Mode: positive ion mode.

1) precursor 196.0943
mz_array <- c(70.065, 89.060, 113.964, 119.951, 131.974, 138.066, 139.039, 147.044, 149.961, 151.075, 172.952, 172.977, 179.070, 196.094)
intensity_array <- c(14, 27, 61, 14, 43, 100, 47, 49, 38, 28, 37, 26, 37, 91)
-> Composition C8H15NNaO3+; not identified further. This ion alone may not settle the call. RT = 2.2 min

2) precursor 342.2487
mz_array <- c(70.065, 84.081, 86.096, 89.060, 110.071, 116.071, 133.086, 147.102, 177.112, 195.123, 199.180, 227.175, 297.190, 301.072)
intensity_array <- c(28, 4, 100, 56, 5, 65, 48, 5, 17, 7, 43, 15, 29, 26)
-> Tentative composition C15H36NO7+. A better scan would help confirm this. (p = 0.75). RT = 2.3 min.
Peak formulas, by exact mass: 89.060 C4H9O2+; 133.086 C6H13O3+; 147.102 C7H15O3+; 177.112 C8H17O4+; 195.123 C8H19O5+; 297.190 C13H29O7+ (loss of C2H7N)

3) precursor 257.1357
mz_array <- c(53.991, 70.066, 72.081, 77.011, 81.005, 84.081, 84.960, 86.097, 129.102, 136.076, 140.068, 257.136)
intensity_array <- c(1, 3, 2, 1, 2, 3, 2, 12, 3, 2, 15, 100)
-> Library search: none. No confident formula. Small ions: 136.076 C8H10NO+, 129.102 C6H13N2O+, 86.097 C5H12N+, 84.081 C5H10N+, 70.066 C4H8N+. RT = 2.3 min

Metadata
Source: Homo sapiens
Acquired on: Q Exactive
Preparation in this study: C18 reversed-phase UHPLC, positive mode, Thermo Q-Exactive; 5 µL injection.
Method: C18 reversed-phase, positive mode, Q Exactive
Time: 16:00
Data set: SEED - - part 1 Jan 2018
Accession: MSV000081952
